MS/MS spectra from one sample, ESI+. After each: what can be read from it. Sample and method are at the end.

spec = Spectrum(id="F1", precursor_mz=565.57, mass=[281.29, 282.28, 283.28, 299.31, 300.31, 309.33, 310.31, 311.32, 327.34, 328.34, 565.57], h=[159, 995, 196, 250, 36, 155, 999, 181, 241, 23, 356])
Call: Likely N-[2-(hexadecanoylamino)ethyl]octadecanamide, CCCCCCCCCCCCCCCCCC(=O)NCCNC(=O)CCCCCCCCCCCCCCC or a close isomer (C36H72N2O2, [M+H]+). Likely class: Fatty Acyls. Retention time: 340 s.
Candidates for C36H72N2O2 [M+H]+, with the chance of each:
  73% N-[2-(hexadecanoylamino)ethyl]octadecanamide, CCCCCCCCCCCCCCCCCC(=O)NCCNC(=O)CCCCCCCCCCCCCCC
  27% none of these

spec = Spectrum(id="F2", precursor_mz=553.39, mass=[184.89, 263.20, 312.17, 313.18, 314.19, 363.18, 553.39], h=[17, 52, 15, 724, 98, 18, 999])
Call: C30H58NaO5S+; most likely C30H58O5S as [M+Na]+. No structure assigned. Retention time: 349 s.
Candidates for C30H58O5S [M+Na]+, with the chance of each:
  37% Didodecyl 3,3'-sulphinylbispropionate, CCCCCCCCCCCCOC(=O)CC[S+]([O-])CCC(=O)OCCCCCCCCCCCC
  63% none of these

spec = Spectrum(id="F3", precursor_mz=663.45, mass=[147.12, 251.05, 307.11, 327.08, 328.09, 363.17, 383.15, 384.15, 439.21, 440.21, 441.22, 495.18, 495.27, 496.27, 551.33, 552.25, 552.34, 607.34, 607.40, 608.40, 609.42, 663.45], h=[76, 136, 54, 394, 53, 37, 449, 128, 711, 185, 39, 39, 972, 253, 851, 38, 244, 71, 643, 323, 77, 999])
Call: [M+H]+ of C42H63O4P, probably Tris(2,4-di-tert-butylphenyl)phosphate, CC(C)(C)c1ccc(OP(=O)(Oc2ccc(C(C)(C)C)cc2C(C)(C)C)Oc2ccc(C(C)(C)C)cc2C(C)(C)C)c(C(C)(C)C)c1. Likely class: Organic phosphoric acids and derivatives. Retention time: 414 s.
Candidates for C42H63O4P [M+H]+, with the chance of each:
  82% Tris(2,4-di-tert-butylphenyl)phosphate, CC(C)(C)c1ccc(OP(=O)(Oc2ccc(C(C)(C)C)cc2C(C)(C)C)Oc2ccc(C(C)(C)C)cc2C(C)(C)C)c(C(C)(C)C)c1
  18% none of these

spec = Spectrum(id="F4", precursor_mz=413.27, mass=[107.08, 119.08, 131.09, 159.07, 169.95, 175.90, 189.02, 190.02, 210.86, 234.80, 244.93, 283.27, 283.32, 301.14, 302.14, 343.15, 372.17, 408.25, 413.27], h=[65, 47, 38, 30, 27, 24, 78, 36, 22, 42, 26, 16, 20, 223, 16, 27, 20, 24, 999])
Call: C24H38NaO4+; most likely C24H38O4 as [M+Na]+. No structure assigned. Likely class: Benzene and substituted derivatives. Retention time: 313 s.
Candidates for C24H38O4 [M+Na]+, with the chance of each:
  23% Dioctyl Phthalate, CCCCCCCCOC(=O)c1ccccc1C(=O)OCCCCCCCC
  6% Diisooctyl phthalate, CC(C)CCCCCOC(=O)c1ccccc1C(=O)OCCCCCC(C)C
  3% CCCCCCC(C)OC(=O)c1ccccc1C(=O)OC(C)CCCCCC
  68% none of these

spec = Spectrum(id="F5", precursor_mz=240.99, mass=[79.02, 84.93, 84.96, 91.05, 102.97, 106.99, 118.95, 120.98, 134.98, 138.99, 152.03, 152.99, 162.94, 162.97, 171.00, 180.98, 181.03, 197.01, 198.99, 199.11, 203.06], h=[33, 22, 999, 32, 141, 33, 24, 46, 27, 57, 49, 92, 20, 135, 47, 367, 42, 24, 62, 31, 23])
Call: Reads as inorganic or metal-containing ion. Retention time: 149 s.

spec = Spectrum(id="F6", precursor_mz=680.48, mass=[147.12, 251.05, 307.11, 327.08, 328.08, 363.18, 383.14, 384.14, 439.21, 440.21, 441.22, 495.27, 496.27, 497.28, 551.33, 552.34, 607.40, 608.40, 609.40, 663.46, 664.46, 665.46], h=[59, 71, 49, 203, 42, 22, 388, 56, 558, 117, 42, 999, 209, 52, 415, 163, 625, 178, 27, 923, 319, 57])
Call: [M+NH4]+ of C42H63O4P, probably Tris(2,4-di-tert-butylphenyl)phosphate, CC(C)(C)c1ccc(OP(=O)(Oc2ccc(C(C)(C)C)cc2C(C)(C)C)Oc2ccc(C(C)(C)C)cc2C(C)(C)C)c(C(C)(C)C)c1. Likely class: Organic phosphoric acids and derivatives. Retention time: 413 s.
Candidates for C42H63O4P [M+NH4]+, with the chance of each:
  85% Tris(2,4-di-tert-butylphenyl)phosphate, CC(C)(C)c1ccc(OP(=O)(Oc2ccc(C(C)(C)C)cc2C(C)(C)C)Oc2ccc(C(C)(C)C)cc2C(C)(C)C)c(C(C)(C)C)c1
  15% none of these

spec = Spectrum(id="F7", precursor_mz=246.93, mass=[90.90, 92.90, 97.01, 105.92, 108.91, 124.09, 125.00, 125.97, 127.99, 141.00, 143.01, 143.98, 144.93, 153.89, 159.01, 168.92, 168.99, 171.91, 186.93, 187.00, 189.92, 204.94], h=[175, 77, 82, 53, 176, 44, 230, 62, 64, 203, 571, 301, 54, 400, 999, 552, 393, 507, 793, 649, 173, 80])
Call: Reads as inorganic or metal-containing ion. A better scan would help confirm this. Retention time: 196 s.

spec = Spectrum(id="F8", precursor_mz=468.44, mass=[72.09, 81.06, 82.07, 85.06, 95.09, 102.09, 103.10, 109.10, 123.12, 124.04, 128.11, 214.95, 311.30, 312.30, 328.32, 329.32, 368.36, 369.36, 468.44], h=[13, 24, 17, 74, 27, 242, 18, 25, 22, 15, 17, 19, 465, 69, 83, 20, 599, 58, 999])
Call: [M+H]+ of C29H57NO3; a weak lead is CCCCCCCCCCCCCCCCCC(=O)OCCN1C(C)(C)CC(O)CC1(C)C or something close to it. Retention time: 259 s.
Candidates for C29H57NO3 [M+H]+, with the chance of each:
  69% CCCCCCCCCCCCCCCCCC(=O)OCCN1C(C)(C)CC(O)CC1(C)C
  31% none of these

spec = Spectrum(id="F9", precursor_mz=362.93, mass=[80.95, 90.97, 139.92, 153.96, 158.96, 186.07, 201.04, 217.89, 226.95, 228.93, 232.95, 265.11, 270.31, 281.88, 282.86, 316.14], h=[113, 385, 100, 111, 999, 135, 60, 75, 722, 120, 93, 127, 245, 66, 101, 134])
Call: Reads as inorganic or metal-containing ion. Retention time: 409 s.

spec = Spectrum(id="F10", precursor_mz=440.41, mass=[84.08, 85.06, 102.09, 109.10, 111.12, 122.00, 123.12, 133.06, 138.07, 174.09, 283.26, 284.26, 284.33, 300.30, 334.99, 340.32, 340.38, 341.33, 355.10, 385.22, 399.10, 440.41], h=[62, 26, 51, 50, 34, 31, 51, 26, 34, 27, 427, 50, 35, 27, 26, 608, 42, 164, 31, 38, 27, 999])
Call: C27H54NO3+; most likely C27H53NO3 as [M+H]+. No structure assigned. A better scan would help confirm this. Retention time: 246 s.
Candidates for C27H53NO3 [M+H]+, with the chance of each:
  16% CCCCCCCCCCCCCCCC(=O)OCCN1C(C)(C)CC(O)CC1(C)C (in silico)
  84% none of these

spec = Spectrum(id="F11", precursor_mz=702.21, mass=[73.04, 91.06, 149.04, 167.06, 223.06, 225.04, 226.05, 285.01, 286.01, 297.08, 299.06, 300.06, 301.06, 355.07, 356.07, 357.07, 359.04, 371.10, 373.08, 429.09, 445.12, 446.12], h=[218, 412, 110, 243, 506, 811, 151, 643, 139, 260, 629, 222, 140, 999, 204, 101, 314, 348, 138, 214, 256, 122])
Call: Reads as siloxane background ion. Retention time: 323 s.

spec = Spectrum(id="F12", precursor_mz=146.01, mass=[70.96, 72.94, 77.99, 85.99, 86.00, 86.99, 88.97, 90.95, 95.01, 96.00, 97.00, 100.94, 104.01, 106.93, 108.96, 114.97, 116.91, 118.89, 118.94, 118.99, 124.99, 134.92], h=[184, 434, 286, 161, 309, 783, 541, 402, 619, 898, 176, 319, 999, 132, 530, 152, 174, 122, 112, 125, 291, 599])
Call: Reads as inorganic or metal-containing ion. A better scan would help confirm this. Retention time: 165 s.

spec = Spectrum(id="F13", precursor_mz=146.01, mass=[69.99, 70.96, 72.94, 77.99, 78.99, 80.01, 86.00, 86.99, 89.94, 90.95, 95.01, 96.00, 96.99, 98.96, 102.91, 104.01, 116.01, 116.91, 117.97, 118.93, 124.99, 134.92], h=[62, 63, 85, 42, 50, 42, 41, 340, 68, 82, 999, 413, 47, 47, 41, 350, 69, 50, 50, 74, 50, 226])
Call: Reads as inorganic or metal-containing ion. A better scan would help confirm this. Retention time: 196 s.

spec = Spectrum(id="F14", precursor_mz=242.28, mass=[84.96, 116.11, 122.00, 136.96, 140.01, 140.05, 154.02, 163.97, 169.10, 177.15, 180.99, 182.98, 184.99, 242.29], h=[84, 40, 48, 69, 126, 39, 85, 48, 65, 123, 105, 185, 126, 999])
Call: Best ion formula, uncertain: C16H36N+. A better scan would help confirm this. Retention time: 229 s.

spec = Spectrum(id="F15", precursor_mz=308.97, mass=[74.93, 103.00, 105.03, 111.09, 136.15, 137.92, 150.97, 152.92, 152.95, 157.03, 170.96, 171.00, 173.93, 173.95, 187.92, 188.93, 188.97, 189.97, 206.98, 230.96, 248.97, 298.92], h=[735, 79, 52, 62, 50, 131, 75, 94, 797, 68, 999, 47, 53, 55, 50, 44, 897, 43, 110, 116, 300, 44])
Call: Reads as inorganic or metal-containing ion. Retention time: 223 s.

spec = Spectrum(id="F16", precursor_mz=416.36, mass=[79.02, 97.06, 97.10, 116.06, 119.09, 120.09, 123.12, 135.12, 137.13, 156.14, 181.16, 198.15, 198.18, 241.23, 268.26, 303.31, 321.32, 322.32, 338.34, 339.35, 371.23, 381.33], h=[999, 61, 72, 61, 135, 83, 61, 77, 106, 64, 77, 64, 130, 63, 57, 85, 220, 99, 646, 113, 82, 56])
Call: Best ion formula, uncertain: C27H46NO2+. A better scan would help confirm this. Retention time: 319 s.

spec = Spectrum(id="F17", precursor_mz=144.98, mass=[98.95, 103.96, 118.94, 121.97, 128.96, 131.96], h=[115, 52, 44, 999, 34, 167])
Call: Reads as inorganic or metal-containing ion. Retention time: 441 s.

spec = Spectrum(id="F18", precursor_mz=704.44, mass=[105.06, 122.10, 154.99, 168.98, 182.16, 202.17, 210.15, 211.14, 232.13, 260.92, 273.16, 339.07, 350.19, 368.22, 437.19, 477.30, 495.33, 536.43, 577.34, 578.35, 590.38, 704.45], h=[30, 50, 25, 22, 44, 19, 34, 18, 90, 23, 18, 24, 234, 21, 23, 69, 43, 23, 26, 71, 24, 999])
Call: C36H63N3NaO9+; most likely C36H63N3O9 as [M+Na]+. No structure assigned. Likely class: Peptidomimetics. Retention time: 276 s.
Candidates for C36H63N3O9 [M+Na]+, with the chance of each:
  35% Enniatin A, CCC(C)C1C(=O)OC(C(C)C)C(=O)N(C)C(C(C)CC)C(=O)OC(C(C)C)C(=O)N(C)C(C(C)CC)C(=O)OC(C(C)C)C(=O)N1C
  17% Enniatin C, CC(C)CC1C(=O)OC(C(C)C)C(=O)N(C)C(CC(C)C)C(=O)OC(C(C)C)C(=O)N(C)C(CC(C)C)C(=O)OC(C(C)C)C(=O)N1C
  8% CCC(C)C1OC(=O)C(C(C)C)N(C)C(=O)C(C(C)CC)OC(=O)C(C(C)C)N(C)C(=O)C(C(C)CC)OC(=O)C(C(C)C)N(C)C1=O
  40% none of these

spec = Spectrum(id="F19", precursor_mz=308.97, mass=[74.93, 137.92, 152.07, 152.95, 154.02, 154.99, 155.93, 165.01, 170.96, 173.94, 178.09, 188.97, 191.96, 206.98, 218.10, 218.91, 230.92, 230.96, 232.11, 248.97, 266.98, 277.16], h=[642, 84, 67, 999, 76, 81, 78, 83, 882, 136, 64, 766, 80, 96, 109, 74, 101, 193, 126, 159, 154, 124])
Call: Reads as inorganic or metal-containing ion. Retention time: 151 s.

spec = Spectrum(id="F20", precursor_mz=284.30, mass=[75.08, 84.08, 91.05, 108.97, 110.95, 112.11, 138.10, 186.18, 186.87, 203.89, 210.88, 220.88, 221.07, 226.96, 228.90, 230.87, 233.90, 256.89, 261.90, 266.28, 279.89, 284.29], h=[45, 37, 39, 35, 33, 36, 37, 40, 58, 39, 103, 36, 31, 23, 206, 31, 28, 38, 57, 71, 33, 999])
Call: Best ion formula, uncertain: C18H38NO+. Retention time: 316 s.

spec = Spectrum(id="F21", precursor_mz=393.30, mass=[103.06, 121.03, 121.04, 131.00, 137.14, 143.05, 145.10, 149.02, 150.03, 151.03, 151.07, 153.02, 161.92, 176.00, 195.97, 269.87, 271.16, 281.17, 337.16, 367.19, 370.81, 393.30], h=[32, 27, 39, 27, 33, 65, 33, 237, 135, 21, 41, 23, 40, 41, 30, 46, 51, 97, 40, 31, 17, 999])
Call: Ion formula C22H42NaO4+; adduct and structure open. A better scan would help confirm this. Retention time: 313 s.

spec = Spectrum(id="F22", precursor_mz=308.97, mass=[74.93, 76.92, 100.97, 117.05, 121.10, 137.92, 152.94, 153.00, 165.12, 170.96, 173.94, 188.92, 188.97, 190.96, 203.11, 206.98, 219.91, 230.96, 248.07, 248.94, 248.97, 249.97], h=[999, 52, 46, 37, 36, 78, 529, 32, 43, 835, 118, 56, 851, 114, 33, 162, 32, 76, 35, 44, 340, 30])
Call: Reads as inorganic or metal-containing ion. Retention time: 194 s.

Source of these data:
MS platform: Maxis II HD Bruker q-TOF
Run type: standard
Project: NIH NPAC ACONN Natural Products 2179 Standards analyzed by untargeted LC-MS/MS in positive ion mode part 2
Tags: Standards, Natural Products, NIH, Spectral libraries, Pure compounds
